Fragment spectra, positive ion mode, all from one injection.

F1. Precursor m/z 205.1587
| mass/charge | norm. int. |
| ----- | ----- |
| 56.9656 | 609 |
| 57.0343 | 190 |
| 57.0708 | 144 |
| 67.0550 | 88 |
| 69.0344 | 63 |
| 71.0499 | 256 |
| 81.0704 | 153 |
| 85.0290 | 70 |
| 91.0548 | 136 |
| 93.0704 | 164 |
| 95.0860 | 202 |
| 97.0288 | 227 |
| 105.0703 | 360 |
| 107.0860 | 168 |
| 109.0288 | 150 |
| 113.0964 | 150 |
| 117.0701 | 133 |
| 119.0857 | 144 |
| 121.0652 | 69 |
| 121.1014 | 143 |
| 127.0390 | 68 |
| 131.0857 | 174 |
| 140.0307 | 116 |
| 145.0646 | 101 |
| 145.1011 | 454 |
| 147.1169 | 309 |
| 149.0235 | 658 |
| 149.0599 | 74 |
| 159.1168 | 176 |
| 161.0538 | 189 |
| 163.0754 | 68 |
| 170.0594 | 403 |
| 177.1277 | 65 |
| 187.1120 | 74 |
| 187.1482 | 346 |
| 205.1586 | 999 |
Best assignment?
Ion formula C14H21O+; adduct and structure open. CE 27.5.
Fragment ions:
- 57.0343 C3H5O+
- 57.0708 C4H9+
- 67.0550 C5H7+
- 69.0344 C4H5O+
- 71.0499 C4H7O+
- 81.0704 C6H9+
- 91.0548 C7H7+
- 93.0704 C7H9+
- 95.0860 C7H11+
- 105.0703 C8H9+
- 107.0860 C8H11+ (C6H10O lost)
- 113.0964 C7H13O+ (C7H8 lost)
- 117.0701 C9H9+ (C5H12O lost)
- 119.0857 C9H11+ (C5H10O lost)
- 121.0652 C8H9O+ (C6H12 lost)
- 121.1014 C9H13+ (C5H8O lost)
- 131.0857 C10H11+ (C4H10O lost)
- 145.1011 C11H13+ (C3H8O lost)
- 147.1169 C11H15+ (C3H6O lost)
- 159.1168 C12H15+ (C2H6O lost)
- 177.1277 C12H17O+ (C2H4 lost)
- 187.1482 C14H19+ (H2O lost)
- 205.1586 precursor

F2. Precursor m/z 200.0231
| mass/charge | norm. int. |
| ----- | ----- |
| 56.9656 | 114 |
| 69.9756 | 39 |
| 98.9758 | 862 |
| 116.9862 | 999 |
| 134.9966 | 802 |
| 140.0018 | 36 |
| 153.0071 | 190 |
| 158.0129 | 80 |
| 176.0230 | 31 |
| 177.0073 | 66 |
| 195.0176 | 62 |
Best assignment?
Likely calcium adduct ion: CaC6H10NO4+. CE 27.5.

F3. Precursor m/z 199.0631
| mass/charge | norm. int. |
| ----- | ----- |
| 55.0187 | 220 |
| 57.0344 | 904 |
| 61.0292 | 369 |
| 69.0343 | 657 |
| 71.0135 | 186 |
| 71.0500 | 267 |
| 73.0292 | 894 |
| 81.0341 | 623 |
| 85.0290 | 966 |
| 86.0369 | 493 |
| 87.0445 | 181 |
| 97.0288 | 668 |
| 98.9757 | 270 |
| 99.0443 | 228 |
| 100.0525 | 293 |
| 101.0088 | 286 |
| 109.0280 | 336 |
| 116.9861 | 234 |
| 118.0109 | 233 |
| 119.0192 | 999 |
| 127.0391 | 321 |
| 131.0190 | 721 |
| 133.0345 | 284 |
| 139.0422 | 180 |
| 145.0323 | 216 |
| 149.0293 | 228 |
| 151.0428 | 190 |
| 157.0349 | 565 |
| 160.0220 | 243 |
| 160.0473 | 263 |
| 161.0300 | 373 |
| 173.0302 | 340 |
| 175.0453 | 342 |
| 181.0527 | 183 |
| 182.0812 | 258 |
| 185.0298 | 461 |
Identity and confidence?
Mass differences fit H2O to 181.0527, 3 H2O to 145.0323, C2H4O2 to 139.0422. Small ions: 81.0341 C5H5O+. CE 27.5.

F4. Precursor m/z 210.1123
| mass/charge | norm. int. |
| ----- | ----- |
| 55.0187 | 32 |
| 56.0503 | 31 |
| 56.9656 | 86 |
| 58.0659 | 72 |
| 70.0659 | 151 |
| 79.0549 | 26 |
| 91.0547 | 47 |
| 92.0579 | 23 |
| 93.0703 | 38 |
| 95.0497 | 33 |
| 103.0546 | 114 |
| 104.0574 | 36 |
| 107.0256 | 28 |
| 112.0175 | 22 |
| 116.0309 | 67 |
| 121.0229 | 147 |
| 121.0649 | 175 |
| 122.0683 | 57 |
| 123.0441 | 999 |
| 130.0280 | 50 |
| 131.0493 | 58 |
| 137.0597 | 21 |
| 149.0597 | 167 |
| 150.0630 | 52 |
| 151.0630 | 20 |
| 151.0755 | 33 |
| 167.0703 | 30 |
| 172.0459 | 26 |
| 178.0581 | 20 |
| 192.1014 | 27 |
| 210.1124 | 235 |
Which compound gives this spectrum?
Likely formula C11H15NO3 ([M+H]+, ion C11H16NO3+). CE 27.5.
Fragment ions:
- 58.0659 C3H8N+
- 70.0659 C4H8N+
- 91.0547 C7H7+
- 103.0546 C8H7+
- 121.0649 C8H9O+ (C3H7NO2 lost)
- 123.0441 C7H7O2+ (C4H9NO lost)
- 131.0493 C9H7O+ (C2H9NO2 lost)
- 149.0597 C9H9O2+ (C2H7NO lost)
- 210.1124 precursor

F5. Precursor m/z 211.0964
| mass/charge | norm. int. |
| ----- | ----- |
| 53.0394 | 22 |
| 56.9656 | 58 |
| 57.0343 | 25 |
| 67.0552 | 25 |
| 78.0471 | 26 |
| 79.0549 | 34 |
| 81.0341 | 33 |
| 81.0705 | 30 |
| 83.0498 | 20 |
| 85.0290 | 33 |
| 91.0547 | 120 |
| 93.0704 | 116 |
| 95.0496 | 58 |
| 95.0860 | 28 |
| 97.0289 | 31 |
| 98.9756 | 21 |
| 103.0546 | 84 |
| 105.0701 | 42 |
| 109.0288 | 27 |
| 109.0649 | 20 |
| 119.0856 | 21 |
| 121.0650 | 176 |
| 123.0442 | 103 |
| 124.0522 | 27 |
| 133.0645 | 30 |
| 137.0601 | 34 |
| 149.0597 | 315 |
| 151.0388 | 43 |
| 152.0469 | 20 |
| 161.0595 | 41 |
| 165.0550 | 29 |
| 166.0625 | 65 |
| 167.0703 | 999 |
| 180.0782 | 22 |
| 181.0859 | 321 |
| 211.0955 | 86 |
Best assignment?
Best ion formula, uncertain: C11H15O4+. The call may need more than this one scan. CE 27.5.
Fragment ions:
- 91.0547 C7H7+
- 93.0704 C7H9+
- 95.0496 C6H7O+
- 103.0546 C8H7+
- 105.0701 C8H9+
- 121.0650 C8H9O+ (C3H6O3 lost)
- 123.0442 C7H7O2+ (C4H8O2 lost)
- 149.0597 C9H9O2+ (C2H6O2 lost)
- 151.0388 C8H7O3+ (C3H8O lost)
- 161.0595 C10H9O2+ (CH6O2 lost)
- 167.0703 C9H11O3+ (C2H4O lost)
- 181.0859 C10H13O3+ (CH2O lost)
- 211.0955 precursor

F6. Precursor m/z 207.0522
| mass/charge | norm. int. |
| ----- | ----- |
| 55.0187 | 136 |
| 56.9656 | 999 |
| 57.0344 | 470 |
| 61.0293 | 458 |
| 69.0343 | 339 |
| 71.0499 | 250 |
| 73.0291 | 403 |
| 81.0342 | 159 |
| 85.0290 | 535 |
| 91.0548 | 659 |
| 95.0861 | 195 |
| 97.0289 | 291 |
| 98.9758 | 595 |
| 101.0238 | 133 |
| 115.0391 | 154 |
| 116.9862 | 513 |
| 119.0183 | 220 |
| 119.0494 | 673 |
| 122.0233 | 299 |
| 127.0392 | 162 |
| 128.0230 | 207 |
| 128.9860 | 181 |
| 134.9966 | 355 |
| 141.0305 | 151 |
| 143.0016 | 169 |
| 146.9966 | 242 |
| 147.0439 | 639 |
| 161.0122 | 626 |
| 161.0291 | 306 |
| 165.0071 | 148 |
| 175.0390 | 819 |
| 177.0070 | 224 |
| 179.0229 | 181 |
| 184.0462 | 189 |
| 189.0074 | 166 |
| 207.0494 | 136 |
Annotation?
Small ions: 127.0392 C6H7O3+, 115.0391 C5H7O3+, 101.0238 C4H5O3+, 97.0289 C5H5O2+, 91.0548 C7H7+, 85.0290 C4H5O2+, 81.0342 C5H5O+. Possible markers: 91.0548 (benzyl or tropylium). CE 27.5.

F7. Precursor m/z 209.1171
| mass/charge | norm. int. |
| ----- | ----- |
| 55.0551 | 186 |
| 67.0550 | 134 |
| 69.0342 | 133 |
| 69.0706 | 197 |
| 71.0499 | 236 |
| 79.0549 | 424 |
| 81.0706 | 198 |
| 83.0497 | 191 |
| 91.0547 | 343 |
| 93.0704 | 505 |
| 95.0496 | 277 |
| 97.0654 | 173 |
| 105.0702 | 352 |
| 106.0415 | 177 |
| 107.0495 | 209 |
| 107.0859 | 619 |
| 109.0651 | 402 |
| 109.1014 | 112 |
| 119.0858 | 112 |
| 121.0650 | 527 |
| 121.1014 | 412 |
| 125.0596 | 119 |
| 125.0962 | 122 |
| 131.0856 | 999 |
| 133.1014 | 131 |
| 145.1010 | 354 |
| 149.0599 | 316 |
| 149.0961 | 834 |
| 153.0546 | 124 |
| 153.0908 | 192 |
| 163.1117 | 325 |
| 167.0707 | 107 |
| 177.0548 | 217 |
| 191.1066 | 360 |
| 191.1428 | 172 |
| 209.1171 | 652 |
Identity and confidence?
Tentatively 12-hydroxyjasmonic acid, O=C(O)CC1CCC(=O)C1CC=CCCO or a related isomer (C12H18O4, [M+H-H2O]+). CE 27.5.
Structure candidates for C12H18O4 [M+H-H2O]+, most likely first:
- 12-hydroxyjasmonic acid, O=C(O)CC1CCC(=O)C1CC=CCCO 22%
- 4'-hydroxyjasmonic acid, CC(O)C=CCC1C(=O)CCC1CC(=O)O 6%
- other 72%
Fragment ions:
- 55.0551 C4H7+
- 67.0550 C5H7+
- 69.0342 C4H5O+
- 69.0706 C5H9+
- 71.0499 C4H7O+
- 79.0549 C6H7+
- 81.0706 C6H9+
- 83.0497 C5H7O+
- 91.0547 C7H7+
- 93.0704 C7H9+
- 95.0496 C6H7O+
- 97.0654 C6H9O+
- 105.0702 C8H9+
- 106.0415 C7H6O+•
- 107.0495 C7H7O+
- 107.0859 C8H11+
- 109.0651 C7H9O+
- 109.1014 C8H13+
- 119.0858 C9H11+ (C3H6O3 lost)
- 121.0650 C8H9O+ (C4H8O2 lost)
- 121.1014 C9H13+ (C3H4O3 lost)
- 125.0596 C7H9O2+ (C5H8O lost)
- 125.0962 C8H13O+ (C4H4O2 lost)
- 131.0856 C10H11+ (C2H6O3 lost)
- 133.1014 C10H13+ (C2H4O3 lost)
- 145.1010 C11H13+ (CH2O2 + H2O lost)
- 149.0599 C9H9O2+ (C3H8O lost)
- 149.0961 C10H13O+ (C2H4O2 lost)
- 153.0546 C8H9O3+ (C4H8 lost)
- 153.0908 C9H13O2+ (C3H4O lost)
- 163.1117 C11H15O+ (CH2O2 lost)
- 167.0707 C9H11O3+ (C3H6 lost)
- 191.1066 C12H15O2+ (H2O lost)
- 209.1171 precursor

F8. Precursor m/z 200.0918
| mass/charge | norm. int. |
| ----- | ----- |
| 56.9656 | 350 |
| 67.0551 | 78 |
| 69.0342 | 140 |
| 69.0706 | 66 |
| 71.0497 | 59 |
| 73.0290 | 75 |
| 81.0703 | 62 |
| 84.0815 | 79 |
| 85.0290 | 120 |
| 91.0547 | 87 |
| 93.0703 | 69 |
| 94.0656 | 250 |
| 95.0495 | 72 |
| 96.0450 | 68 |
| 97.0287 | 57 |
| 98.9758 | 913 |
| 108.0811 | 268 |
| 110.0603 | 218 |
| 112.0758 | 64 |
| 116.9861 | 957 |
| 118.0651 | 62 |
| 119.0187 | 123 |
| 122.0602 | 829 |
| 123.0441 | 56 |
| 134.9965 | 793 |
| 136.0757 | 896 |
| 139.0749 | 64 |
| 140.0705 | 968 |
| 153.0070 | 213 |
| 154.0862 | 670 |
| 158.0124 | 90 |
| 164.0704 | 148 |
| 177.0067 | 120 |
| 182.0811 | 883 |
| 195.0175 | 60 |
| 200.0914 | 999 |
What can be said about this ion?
Best ion formula, uncertain: C9H14NO4+. The call may need more than this one scan. CE 27.5.
Fragment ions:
- 67.0551 C5H7+
- 69.0342 C4H5O+
- 69.0706 C5H9+
- 71.0497 C4H7O+
- 73.0290 C3H5O2+
- 81.0703 C6H9+
- 84.0815 C5H10N+
- 85.0290 C4H5O2+
- 91.0547 C7H7+
- 93.0703 C7H9+
- 94.0656 C6H8N+
- 95.0495 C6H7O+
- 96.0450 C5H6NO+
- 97.0287 C5H5O2+
- 108.0811 C7H10N+ (C2H4O4 lost)
- 110.0603 C6H8NO+ (C3H6O3 lost)
- 112.0758 C6H10NO+ (C3H4O3 lost)
- 118.0651 C8H8N+ (CH6O4 lost)
- 122.0602 C7H8NO+ (C2H6O3 lost)
- 123.0441 C7H7O2+ (C2H7NO2 lost)
- 136.0757 C8H10NO+ (CH2O2 + H2O lost)
- 139.0749 C8H11O2+ (CH3NO2 lost)
- 140.0705 C7H10NO2+ (C2H4O2 lost)
- 154.0862 C8H12NO2+ (CH2O2 lost)
- 164.0704 C9H10NO2+ (2 H2O lost)
- 182.0811 C9H12NO3+ (H2O lost)
- 200.0914 precursor

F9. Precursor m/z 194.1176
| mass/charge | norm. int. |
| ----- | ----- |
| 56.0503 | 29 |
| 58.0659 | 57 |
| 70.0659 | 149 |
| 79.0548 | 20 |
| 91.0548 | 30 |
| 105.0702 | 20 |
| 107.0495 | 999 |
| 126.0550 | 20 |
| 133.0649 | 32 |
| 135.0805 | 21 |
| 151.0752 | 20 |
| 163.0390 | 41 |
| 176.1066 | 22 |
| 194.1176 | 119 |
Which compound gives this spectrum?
Likely formula C11H15NO2 ([M+H]+, ion C11H16NO2+). CE 27.5.
Fragment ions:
- 58.0659 C3H8N+
- 70.0659 C4H8N+
- 107.0495 C7H7O+ (C4H9NO lost)
- 194.1176 precursor

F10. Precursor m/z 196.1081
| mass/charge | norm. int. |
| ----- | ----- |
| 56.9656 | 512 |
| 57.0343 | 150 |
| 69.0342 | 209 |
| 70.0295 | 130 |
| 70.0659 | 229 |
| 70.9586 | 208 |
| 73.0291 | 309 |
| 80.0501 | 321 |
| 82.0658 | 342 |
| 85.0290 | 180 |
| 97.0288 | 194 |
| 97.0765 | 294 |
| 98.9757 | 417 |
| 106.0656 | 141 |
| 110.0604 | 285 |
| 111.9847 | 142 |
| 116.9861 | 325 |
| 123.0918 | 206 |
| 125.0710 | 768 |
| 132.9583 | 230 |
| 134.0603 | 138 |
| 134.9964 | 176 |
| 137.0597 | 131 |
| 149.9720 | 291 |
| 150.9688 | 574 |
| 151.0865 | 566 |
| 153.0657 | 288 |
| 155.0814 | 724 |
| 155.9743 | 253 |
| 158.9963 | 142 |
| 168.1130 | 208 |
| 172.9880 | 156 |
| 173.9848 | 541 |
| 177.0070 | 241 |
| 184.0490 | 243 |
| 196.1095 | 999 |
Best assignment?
Best ion formula, uncertain: C9H14N3O2+. CE 27.5.
Fragment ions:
- 57.0343 C3H5O+
- 69.0342 C4H5O+
- 70.0295 C3H4NO+
- 70.0659 C4H8N+
- 73.0291 C3H5O2+
- 80.0501 C5H6N+
- 82.0658 C5H8N+
- 85.0290 C4H5O2+
- 97.0288 C5H5O2+ (C4H9N3 lost)
- 97.0765 C5H9N2+ (C4H5NO2 lost)
- 106.0656 C7H8N+ (C2H6N2O2 lost)
- 110.0604 C6H8NO+ (C3H6N2O lost)
- 123.0918 C7H11N2+ (C2H3NO2 lost)
- 125.0710 C6H9N2O+ (C3H5NO lost)
- 134.0603 C8H8NO+ (CH6N2O lost)
- 137.0597 C8H9O2+ (CH5N3 lost)
- 151.0865 C8H11N2O+ (CH3NO lost)
- 153.0657 C7H9N2O2+ (C2H5N lost)
- 155.0814 C7H11N2O2+ (C2H3N lost)
- 168.1130 C8H14N3O+ (CO lost)
- 196.1095 precursor

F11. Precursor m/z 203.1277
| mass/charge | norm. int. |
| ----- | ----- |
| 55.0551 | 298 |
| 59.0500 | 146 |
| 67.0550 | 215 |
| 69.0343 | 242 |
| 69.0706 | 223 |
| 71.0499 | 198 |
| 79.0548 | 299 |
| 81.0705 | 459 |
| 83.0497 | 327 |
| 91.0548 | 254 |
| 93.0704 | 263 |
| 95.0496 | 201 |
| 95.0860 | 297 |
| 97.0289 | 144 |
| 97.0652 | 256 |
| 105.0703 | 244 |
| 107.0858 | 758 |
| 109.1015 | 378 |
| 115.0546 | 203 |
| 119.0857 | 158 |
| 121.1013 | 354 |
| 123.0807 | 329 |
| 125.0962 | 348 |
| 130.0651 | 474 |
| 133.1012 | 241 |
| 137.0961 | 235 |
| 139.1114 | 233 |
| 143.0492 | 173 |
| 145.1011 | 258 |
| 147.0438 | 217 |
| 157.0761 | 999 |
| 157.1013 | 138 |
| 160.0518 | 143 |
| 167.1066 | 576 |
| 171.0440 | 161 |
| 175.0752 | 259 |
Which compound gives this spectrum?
Likely formula C10H18O4 ([M+H]+, ion C10H19O4+). CE 27.5.
Fragment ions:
- 55.0551 C4H7+
- 59.0500 C3H7O+
- 67.0550 C5H7+
- 69.0343 C4H5O+
- 69.0706 C5H9+
- 71.0499 C4H7O+
- 79.0548 C6H7+
- 81.0705 C6H9+
- 83.0497 C5H7O+
- 91.0548 C7H7+
- 93.0704 C7H9+
- 95.0496 C6H7O+
- 95.0860 C7H11+
- 97.0289 C5H5O2+
- 97.0652 C6H9O+
- 105.0703 C8H9+ (C2H10O4 lost)
- 107.0858 C8H11+ (C2H8O4 lost)
- 109.1015 C8H13+ (C2H6O4 lost)
- 115.0546 C9H7+ (CH12O4 lost)
- 119.0857 C9H11+ (CH8O4 lost)
- 121.1013 C9H13+ (CH6O4 lost)
- 123.0807 C8H11O+ (C2H8O3 lost)
- 125.0962 C8H13O+ (C2H6O3 lost)
- 137.0961 C9H13O+ (CH6O3 lost)
- 139.1114 C9H15O+ (CH2O2 + H2O lost)
- 167.1066 C10H15O2+ (2 H2O lost)

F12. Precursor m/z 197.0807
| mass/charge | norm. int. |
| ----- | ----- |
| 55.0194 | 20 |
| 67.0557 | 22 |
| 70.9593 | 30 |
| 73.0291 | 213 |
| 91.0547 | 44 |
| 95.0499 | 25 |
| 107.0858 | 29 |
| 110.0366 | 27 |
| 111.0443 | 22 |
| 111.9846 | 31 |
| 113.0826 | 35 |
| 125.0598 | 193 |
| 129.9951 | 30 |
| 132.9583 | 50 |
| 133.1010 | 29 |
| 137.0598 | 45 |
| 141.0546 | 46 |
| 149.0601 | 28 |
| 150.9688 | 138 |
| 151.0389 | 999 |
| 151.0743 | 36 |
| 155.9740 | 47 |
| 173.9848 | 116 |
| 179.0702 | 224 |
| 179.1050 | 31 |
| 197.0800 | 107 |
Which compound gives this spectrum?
Tentatively beta-Hydroxypropiovanillone, COc1cc(C(=O)CCO)ccc1O (C10H12O4, [M+H]+). Likely class: Organooxygen compounds. CE 27.5.
Structure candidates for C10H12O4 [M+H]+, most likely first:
- beta-Hydroxypropiovanillone, COc1cc(C(=O)CCO)ccc1O 62%
- other 38%
Fragment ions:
- 73.0291 C3H5O2+
- 91.0547 C7H7+
- 125.0598 C7H9O2+ (C3H4O2 lost)
- 137.0598 C8H9O2+ (C2H4O2 lost)
- 141.0546 C7H9O3+ (C3H4O lost)
- 151.0389 C8H7O3+ (C2H6O lost)
- 179.0702 C10H11O3+ (H2O lost)
- 197.0800 precursor

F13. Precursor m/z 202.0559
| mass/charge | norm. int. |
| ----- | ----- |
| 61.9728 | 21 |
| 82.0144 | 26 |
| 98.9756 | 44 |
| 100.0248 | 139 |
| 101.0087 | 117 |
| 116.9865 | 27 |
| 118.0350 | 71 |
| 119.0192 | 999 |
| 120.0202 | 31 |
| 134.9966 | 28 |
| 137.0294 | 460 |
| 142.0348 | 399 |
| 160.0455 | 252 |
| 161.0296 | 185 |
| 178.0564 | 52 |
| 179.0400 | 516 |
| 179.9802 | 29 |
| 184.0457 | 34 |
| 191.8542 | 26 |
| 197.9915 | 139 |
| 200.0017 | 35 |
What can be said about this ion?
Mass differences fit C2H2O to 160.0455, C2H4O2 to 142.0348. CE 27.5.

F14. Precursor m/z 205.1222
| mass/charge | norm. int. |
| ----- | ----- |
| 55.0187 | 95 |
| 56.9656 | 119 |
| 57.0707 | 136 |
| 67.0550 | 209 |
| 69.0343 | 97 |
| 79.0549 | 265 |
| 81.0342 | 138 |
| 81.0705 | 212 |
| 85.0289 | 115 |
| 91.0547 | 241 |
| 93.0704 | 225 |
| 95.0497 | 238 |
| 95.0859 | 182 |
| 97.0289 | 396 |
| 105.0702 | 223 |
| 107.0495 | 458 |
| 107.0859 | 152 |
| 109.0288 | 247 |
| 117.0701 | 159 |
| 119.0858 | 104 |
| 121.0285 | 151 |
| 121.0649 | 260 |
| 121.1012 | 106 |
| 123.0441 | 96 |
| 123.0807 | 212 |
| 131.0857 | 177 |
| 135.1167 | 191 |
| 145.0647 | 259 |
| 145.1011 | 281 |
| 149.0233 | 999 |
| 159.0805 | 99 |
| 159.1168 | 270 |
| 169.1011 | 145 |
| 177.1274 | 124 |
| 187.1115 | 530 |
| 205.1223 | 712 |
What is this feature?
Ion formula C13H17O2+; adduct and structure open. CE 27.5.
Fragment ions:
- 55.0187 C3H3O+
- 57.0707 C4H9+
- 67.0550 C5H7+
- 69.0343 C4H5O+
- 79.0549 C6H7+
- 81.0342 C5H5O+
- 81.0705 C6H9+
- 85.0289 C4H5O2+
- 91.0547 C7H7+
- 93.0704 C7H9+
- 95.0497 C6H7O+
- 95.0859 C7H11+
- 97.0289 C5H5O2+
- 105.0702 C8H9+
- 107.0495 C7H7O+ (C6H10O lost)
- 107.0859 C8H11+ (C5H6O2 lost)
- 109.0288 C6H5O2+ (C7H12 lost)
- 117.0701 C9H9+ (C4H8O2 lost)
- 119.0858 C9H11+ (C4H6O2 lost)
- 121.0285 C7H5O2+ (C6H12 lost)
- 121.0649 C8H9O+ (C5H8O lost)
- 121.1012 C9H13+ (C4H4O2 lost)
- 123.0441 C7H7O2+ (C6H10 lost)
- 123.0807 C8H11O+ (C5H6O lost)
- 131.0857 C10H11+ (C3H6O2 lost)
- 135.1167 C10H15+ (C3H2O2 lost)
- 145.0647 C10H9O+ (C3H8O lost)
- 145.1011 C11H13+ (C2H4O2 lost)
- 159.0805 C11H11O+ (C2H6O lost)
- 159.1168 C12H15+ (CH2O2 lost)
- 169.1011 C13H13+ (2 H2O lost)
- 177.1274 C12H17O+ (CO lost)
- 187.1115 C13H15O+ (H2O lost)
- 205.1223 precursor

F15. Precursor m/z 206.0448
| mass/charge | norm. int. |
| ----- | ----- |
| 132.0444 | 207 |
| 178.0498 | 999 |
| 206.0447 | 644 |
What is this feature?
Tentatively xanthurenic acid, O=C(O)c1cc(O)c2cccc(O)c2n1 (C10H7NO4, [M+H]+). CE 27.5.
Structure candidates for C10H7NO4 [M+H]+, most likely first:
- xanthurenic acid, O=C(O)c1cc(O)c2cccc(O)c2n1 52%
- 6-hydroxykynurenic acid, O=C(O)c1cc(=O)c2cc(O)ccc2[nH]1 4%
- other 44%
Fragment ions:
- 132.0444 C8H6NO+ (C2H2O3 lost)
- 178.0498 C9H8NO3+ (CO lost)
- 206.0447 precursor

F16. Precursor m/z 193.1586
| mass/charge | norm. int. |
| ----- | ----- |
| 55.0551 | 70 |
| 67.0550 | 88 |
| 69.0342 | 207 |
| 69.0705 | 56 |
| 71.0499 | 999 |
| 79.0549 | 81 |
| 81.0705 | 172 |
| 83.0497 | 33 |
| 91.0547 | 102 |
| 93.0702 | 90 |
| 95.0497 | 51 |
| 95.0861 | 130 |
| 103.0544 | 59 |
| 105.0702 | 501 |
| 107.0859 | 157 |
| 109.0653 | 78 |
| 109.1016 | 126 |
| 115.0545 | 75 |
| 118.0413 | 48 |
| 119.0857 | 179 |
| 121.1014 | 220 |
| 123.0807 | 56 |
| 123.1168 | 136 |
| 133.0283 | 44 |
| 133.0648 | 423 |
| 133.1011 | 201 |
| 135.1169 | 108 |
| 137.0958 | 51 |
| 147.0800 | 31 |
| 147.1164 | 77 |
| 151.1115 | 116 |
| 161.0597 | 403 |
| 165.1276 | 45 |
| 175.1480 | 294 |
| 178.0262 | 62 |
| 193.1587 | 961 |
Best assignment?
Mass differences fit H2O to 175.1480, C3H6 to 151.1115. Small ions: 135.1169 C10H15+, 133.1011 C10H13+, 123.1168 C9H15+, 123.0807 C8H11O+, 121.1014 C9H13+, 119.0857 C9H11+, 109.1016 C8H13+, 109.0653 C7H9O+, 107.0859 C8H11+, 105.0702 C8H9+, 95.0861 C7H11+, 95.0497 C6H7O+, 93.0702 C7H9+, 91.0547 C7H7+, 81.0705 C6H9+, 79.0549 C6H7+, 69.0705 C5H9+. CE 27.5.

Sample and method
Organism listed for the study: Lespedeza thunbergii subsp. Formosa
MS platform: Q Exactive
Data set: Reference metabolome of Lespedeza thunbergii subsp. Formosa, several tissues, redundant spectra removed
